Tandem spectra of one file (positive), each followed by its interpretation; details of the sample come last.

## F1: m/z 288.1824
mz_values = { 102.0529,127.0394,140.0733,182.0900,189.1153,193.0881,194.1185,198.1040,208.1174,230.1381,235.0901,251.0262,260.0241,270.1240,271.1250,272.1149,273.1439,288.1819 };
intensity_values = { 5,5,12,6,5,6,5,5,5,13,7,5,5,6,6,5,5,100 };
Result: Tentative composition C14H26NO5+. A better scan would help confirm this. Eluted at 2.2 min.

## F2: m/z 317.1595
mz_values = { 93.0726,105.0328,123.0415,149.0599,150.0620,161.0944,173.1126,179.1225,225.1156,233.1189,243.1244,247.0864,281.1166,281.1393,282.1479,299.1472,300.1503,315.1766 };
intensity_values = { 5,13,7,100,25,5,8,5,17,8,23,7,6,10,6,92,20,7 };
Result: Tentative formulas, best first: C16H21N4O3+ (score 0.47, explains 70%). Eluted at 3.4 min.

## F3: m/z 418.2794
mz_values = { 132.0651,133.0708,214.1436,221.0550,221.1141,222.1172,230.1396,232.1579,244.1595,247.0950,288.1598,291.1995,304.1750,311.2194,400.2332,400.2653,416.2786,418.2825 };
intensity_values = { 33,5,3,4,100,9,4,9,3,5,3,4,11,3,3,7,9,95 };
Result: Low-mass fragments fit 132.0651 C5H10NO3+. Eluted at 3.7 min.

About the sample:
Organism: Homo sapiens
Acquired on: maXis
Study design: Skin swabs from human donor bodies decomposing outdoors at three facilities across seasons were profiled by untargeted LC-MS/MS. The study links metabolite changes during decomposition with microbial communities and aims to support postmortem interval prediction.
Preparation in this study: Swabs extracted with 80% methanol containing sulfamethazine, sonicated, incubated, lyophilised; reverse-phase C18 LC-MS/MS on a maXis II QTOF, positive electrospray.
Extract: 80% methanol
Method: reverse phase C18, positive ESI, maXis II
Clinical group: deceased
Material: skin swab
Treatment: decomposition of donor body outdoors
Study: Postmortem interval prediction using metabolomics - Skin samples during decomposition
